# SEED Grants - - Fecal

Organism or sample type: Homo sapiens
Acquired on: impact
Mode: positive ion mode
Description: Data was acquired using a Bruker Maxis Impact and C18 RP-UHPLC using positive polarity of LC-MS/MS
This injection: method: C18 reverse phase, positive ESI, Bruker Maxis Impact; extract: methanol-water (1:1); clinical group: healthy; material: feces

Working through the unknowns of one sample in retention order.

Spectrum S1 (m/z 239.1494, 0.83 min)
strong (>30%): 137.108 [C8H13N2+]
medium (5-30%): 89.060 95.062 [C5H7N2+] 101.059 [C5H9O2+] 105.035 [C7H5O+] 109.073 114.056 [C5H8NO2+] 120.081 [C8H10N+] 121.072 122.064 122.084 123.091 [C7H11N2+] 135.091 [C8H11N2+] 138.055 [C7H8NO2+] 138.112 146.084 149.071 [C8H9N2O+ (C3H10N2O lost)] 149.107 [C9H13N2+ (C2H6N2O2 lost)] 150.068 150.089 162.094 163.122 166.084 175.123 177.103 [C10H13N2O+ (CH6N2O lost)] 177.139 179.120 [C10H15N2O+ (CH4N2O lost)] 180.102 [C10H14NO2+ (CH5N3 lost)] 193.135 194.118 205.133 219.098 221.128 223.146 237.123 237.160
What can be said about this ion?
Tentative composition C11H19N4O2+. The call may need more than this one scan. (p = 0.63)

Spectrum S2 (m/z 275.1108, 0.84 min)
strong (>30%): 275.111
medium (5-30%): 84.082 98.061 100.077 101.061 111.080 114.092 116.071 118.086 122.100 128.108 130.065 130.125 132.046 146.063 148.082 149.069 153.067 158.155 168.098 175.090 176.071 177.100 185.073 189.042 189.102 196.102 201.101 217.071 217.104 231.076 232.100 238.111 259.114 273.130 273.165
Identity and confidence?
By mass alone: 130.125 C7H16NO+, 118.086 C5H12NO2+, 116.071 C5H10NO2+, 84.082 C5H10N+. Possible markers: 84.082 (lysine or pipecolate immonium). No formula scored well. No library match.

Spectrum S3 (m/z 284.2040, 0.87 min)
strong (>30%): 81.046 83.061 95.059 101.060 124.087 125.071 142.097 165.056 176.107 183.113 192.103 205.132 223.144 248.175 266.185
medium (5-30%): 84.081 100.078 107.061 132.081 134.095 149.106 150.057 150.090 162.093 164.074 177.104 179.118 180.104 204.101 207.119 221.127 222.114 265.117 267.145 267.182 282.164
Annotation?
By mass alone: 84.081 C5H10N+, 83.061 C4H7N2+, 81.046 C4H5N2+. Possible markers: 84.081 (lysine or pipecolate immonium). No formula scored well. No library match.

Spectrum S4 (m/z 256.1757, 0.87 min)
strong (>30%): 89.060 [C4H9O2+] 133.087 [C6H13O3+]
medium (5-30%): 79.055 [C6H7+] 84.083 100.076 101.060 [C5H9O2+] 105.033 [C7H5O+] 109.041 121.066 [C8H9O+] 122.060 134.097 136.078 137.070 137.107 148.075 149.107 150.054 150.094 151.096 [C6H15O4+] 160.077 162.092 163.079 171.034 177.049 177.110 178.096 189.042 191.116 192.113 205.038 207.053 219.149 236.132 237.125 239.148 [C10H23O6+ (NH3 lost)] 254.158
What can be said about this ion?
[M+NH4]+ of C10H22O6; best candidate, uncertain: pentaethylene glycol, OCCOCCOCCOCCOCCO. A better scan would help confirm this. (p = 0.53).
Candidates for C10H22O6 [M+NH4]+, with the chance of each: pentaethylene glycol, OCCOCCOCCOCCOCCO, p=0.53; 2-[1-[1-[1-(2-hydroxyethoxy)ethoxy]ethoxy]ethoxy]ethanol, CC(OCCO)OC(C)OC(C)OCCO, p=0.03; something else, p=0.44

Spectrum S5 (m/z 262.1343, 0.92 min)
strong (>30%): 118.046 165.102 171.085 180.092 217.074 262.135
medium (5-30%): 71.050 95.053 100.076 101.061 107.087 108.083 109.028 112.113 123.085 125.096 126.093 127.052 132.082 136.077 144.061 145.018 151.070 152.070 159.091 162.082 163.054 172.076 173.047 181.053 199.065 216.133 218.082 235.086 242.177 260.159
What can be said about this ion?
By mass alone: 132.082 C9H10N+, 112.113 C7H14N+, 107.087 C8H11+. No formula scored well. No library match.

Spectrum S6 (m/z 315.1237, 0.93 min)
strong (>30%): 105.034 [C7H5O+] 149.060 [C9H9O2+]
medium (5-30%): 101.060 [C5H9O2+] 150.063 157.084 170.119 183.100 [C10H15O3+] 295.165 313.176
weak (<5%): 83.047 91.054 121.064 [C8H9O+] 123.043 [C7H7O2+] 144.102 149.096 153.066 155.002 166.064 171.086 173.013 177.068 179.120 180.094 181.103 182.093 187.109 199.065 208.099 217.076 223.148 233.129 235.150 236.091 279.173 296.148 313.125
Annotation?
[M+H]+ of C18H18O5; best candidate, uncertain: Diethylene glycol dibenzoate, O=C(OCCOCCOC(=O)c1ccccc1)c1ccccc1. (p = 0.53).
Candidates for C18H18O5 [M+H]+, with the chance of each: Diethylene glycol dibenzoate, O=C(OCCOCCOC(=O)c1ccccc1)c1ccccc1, p=0.53; something else, p=0.47

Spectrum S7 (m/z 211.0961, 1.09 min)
strong (>30%): 105.035 [C7H5O+] 149.060 [C9H9O2+ (C2H6O2 lost)]
medium (5-30%): 70.067 77.039 [C6H5+] 93.057 95.050 [C6H7O+] 96.082 106.035 108.066 109.075 111.091 114.092 122.063 133.065 [C9H9O+ (C2H6O3 lost)] 148.114 149.107 150.063 151.126 153.101 154.060 164.119 175.030 196.062 209.130
Which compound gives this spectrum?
C11H15O4+; most likely C11H14O4 as [M+H]+. No structure assigned. A better scan would help confirm this. (p = 0.76).
Candidates for C11H14O4 [M+H]+, with the chance of each: 2-(2-Hydroxyethoxy)ethyl benzoate, O=C(OCCOCCO)c1ccccc1, p=0.29; 2-(1-hydroxyethoxy)ethyl benzoate, CC(O)OCCOC(=O)c1ccccc1, p=0.04; (2-hydroxy-3-methoxypropyl) benzoate, COCC(O)COC(=O)c1ccccc1, p=0.03; something else, p=0.64

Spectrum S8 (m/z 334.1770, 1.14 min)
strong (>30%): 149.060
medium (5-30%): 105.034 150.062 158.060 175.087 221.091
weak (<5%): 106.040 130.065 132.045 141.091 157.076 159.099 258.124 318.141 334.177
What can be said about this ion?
Ranked ion formulas (unconfirmed): C17H24N3O4+ (score 0.33, explains 86%). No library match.

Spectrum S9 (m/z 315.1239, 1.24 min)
strong (>30%): 105.034 [C7H5O+] 149.059 [C9H9O2+]
medium (5-30%): 101.060 [C5H9O2+] 110.071 126.093 150.062 154.123 155.117 156.078 159.065 [C7H11O4+] 172.134 179.118 216.123 268.201
weak (<5%): 72.081 97.029 99.044 112.085 115.038 126.055 127.037 136.078 138.089 144.101 151.086 156.104 157.087 176.094 177.104 180.099 207.118 209.132 [C16H17+] 295.167 297.149 313.174 313.212
What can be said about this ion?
[M+H]+ of C18H18O5; best candidate, uncertain: Diethylene glycol dibenzoate, O=C(OCCOCCOC(=O)c1ccccc1)c1ccccc1. (p = 0.67).
Candidates for C18H18O5 [M+H]+, with the chance of each: Diethylene glycol dibenzoate, O=C(OCCOCCOC(=O)c1ccccc1)c1ccccc1, p=0.67; something else, p=0.33

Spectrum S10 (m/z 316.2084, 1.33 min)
strong (>30%): 149.060 [C9H9O2+]
medium (5-30%): 87.043 [C4H7O2+] 101.061 [C5H9O2+] 105.033 [C7H5O+] 138.089 150.062 154.123 [C9H16NO+] 159.066 [C7H11O4+] 172.133 [C9H18NO2+] 176.093 [C7H14NO4+] 216.123 [C10H18NO4+] 297.182 316.207
weak (<5%): 70.066 99.043 [C5H7O2+] 106.039 109.076 115.040 116.108 123.117 126.089 138.053 144.063 155.118 156.103 165.095 173.137 175.086 177.102 178.108 219.114 267.171 279.173 285.137 301.097 314.178
What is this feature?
[M+H]+ of C16H29NO5; a weak lead is COC(=O)CCC(=O)OCCN1C(C)(C)CC(O)CC1(C)C or something close to it. (p = 0.52).
Candidates for C16H29NO5 [M+H]+, with the chance of each: COC(=O)CCC(=O)OCCN1C(C)(C)CC(O)CC1(C)C, p=0.41; C=C(CC(=O)OC)OOCCN1C(C)(C)CC(O)CC1(C)C, p=0.07; COC(=O)CCC(=O)OCCN1C(C)(C)CCC(O)C1(C)C, p=0.05; something else, p=0.47

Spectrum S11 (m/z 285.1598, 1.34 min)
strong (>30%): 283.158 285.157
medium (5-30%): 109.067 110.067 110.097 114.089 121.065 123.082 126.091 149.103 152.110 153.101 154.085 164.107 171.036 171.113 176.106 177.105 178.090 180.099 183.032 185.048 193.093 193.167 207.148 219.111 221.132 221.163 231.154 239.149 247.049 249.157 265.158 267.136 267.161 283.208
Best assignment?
By mass alone: 123.082 C8H11O+, 110.097 C7H12N+. No formula scored well. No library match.

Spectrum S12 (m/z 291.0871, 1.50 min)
strong (>30%): 123.045 [C7H7O2+] 139.039 [C7H7O3+] 162.056
medium (5-30%): 95.048 [C6H7O+] 119.049 [C8H7O+] 124.046 143.047 147.045 [C9H7O2+] 161.060 [C10H9O2+] 165.054 [C9H9O3+] 189.054 [C11H9O3+] 195.112 207.068 220.029 236.023 238.040 254.035 256.049 259.116 275.143 282.026
weak (<5%): 97.065 [C6H9O+] 101.058 [C5H9O2+] 111.045 [C6H7O2+] 136.077 137.092 140.043 144.137 146.059 147.089 148.044 163.058 226.045 264.016 272.096 273.126
Which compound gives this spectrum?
[M+H]+ of C15H14O6; a weak lead is epicatechin, Oc1cc(O)c2c(c1)OC(c1ccc(O)c(O)c1)C(O)C2 or something close to it. Class: Flavonoids. (p = 0.58).
Candidates for C15H14O6 [M+H]+, with the chance of each: epicatechin, Oc1cc(O)c2c(c1)OC(c1ccc(O)c(O)c1)C(O)C2, p=0.38; something else, p=0.62

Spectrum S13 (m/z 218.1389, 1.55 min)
strong (>30%): 99.044 [C5H7O2+] 144.081 183.102 [C10H15O3+ (H2O + NH3 lost)]
medium (5-30%): 71.051 [C4H7O+] 81.070 [C6H9+] 95.086 [C7H11+] 97.065 [C6H9O+] 109.065 [C7H9O+] 119.085 [C9H11+ (CH9NO4 lost)] 123.081 [C8H11O+ (C2H9NO3 lost)] 125.060 [C7H9O2+ (C3H11NO2 lost)] 127.076 [C7H11O2+ (C3H9NO2 lost)] 137.096 [C9H13O+ (CH7NO3 lost)] 141.091 [C8H13O2+ (C2H7NO2 lost)] 143.073 145.085 147.079 [C10H11O+ (H9NO3 lost)] 155.108 [C9H15O2+ (CH5NO2 lost)] 165.092 [C10H13O2+ (2 H2O + NH3 lost)]
weak (<5%): 83.051 93.068 95.050 [C6H7O+] 100.046 105.071 109.102 117.060 126.092 127.054 128.050 131.072 215.023
Annotation?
C10H20NO4+; most likely C10H16O4 as [M+NH4]+. No structure assigned. (p = 0.98).
Candidates for C10H16O4 [M+NH4]+, with the chance of each: 6,9-dioxo-decanoic acid, CC(=O)CCC(=O)CCCCC(=O)O, p=0.32; 4-acetyl-4-hydroxyoctane-2,7-dione, CC(=O)CCC(O)(CC(C)=O)C(C)=O, p=0.03; something else, p=0.65

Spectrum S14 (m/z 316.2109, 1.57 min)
strong (>30%): 105.034 [C7H5O+] 149.060 [C9H9O2+] 159.064 [C7H11O4+] 216.123 [C10H18NO4+]
medium (5-30%): 87.045 [C4H7O2+] 99.044 [C5H7O2+] 102.093 [C5H12NO+] 106.039 115.040 [C5H7O3+] 123.115 139.044 144.065 [C6H10NO3+] 150.063 162.056 [C9H8NO2+] 176.093 [C7H14NO4+] 177.097 217.127 279.169 282.032 297.182 316.211 [C16H30NO5+ precursor]
weak (<5%): 81.071 [C6H9+] 84.082 85.067 [C5H9O+] 114.092 [C6H12NO+] 116.106 151.065 156.103 [C8H14NO2+] 160.067 208.064 213.100 215.084 220.026 260.149 264.016 314.178
What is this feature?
[M+H]+ of C16H29NO5; a weak lead is COC(=O)CCC(=O)OCCN1C(C)(C)CC(O)CC1(C)C or something close to it. (p = 0.52).
Candidates for C16H29NO5 [M+H]+, with the chance of each: COC(=O)CCC(=O)OCCN1C(C)(C)CC(O)CC1(C)C, p=0.41; C=C(CC(=O)OC)OOCCN1C(C)(C)CC(O)CC1(C)C, p=0.07; COC(=O)CCC(=O)OCCN1C(C)(C)CCC(O)C1(C)C, p=0.05; something else, p=0.47

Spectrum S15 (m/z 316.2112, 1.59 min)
strong (>30%): 149.060 [C9H9O2+] 216.124 [C10H18NO4+]
medium (5-30%): 87.045 [C4H7O2+] 99.045 [C5H7O2+] 102.092 [C5H12NO+] 105.034 [C7H5O+] 115.040 [C5H7O3+] 116.108 [C6H14NO+] 126.092 [C7H12NO+] 144.067 [C6H10NO3+] 150.063 159.065 [C7H11O4+] 162.056 [C9H8NO2+] 176.092 [C7H14NO4+] 177.104 279.170 282.028 297.184 316.211 [C16H30NO5+ precursor]
weak (<5%): 85.065 105.070 106.039 114.092 [C6H12NO+] 123.117 126.056 140.107 160.071 163.059 175.088 213.111 215.079 217.131 218.108 256.049 264.017 314.155
Which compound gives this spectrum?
[M+H]+ of C16H29NO5; a weak lead is COC(=O)CCC(=O)OCCN1C(C)(C)CC(O)CC1(C)C or something close to it. (p = 0.52).
Candidates for C16H29NO5 [M+H]+, with the chance of each: COC(=O)CCC(=O)OCCN1C(C)(C)CC(O)CC1(C)C, p=0.41; C=C(CC(=O)OC)OOCCN1C(C)(C)CC(O)CC1(C)C, p=0.07; COC(=O)CCC(=O)OCCN1C(C)(C)CCC(O)C1(C)C, p=0.05; something else, p=0.47

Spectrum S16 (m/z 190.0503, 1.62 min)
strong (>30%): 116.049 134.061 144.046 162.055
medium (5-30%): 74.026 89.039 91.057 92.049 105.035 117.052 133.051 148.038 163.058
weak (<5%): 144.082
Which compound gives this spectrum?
Reads as metal adduct ion. (p = 0.68)
